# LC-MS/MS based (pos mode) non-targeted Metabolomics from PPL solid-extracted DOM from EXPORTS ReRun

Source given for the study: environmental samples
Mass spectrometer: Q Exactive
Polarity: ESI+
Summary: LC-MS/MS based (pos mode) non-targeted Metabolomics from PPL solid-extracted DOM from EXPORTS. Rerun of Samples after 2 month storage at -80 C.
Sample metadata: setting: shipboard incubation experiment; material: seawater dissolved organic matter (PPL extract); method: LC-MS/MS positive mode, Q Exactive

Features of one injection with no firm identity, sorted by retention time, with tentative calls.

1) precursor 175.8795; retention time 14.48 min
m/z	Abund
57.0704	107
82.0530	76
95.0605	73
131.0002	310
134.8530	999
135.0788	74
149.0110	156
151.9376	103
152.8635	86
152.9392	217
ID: No confident match or formula.

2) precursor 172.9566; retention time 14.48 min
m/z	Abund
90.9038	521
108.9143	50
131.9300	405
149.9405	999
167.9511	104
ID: Likely inorganic or metal-containing ion.

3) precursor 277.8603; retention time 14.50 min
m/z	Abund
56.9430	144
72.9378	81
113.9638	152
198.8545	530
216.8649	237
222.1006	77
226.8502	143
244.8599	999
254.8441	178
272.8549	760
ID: Likely inorganic or metal-containing ion.
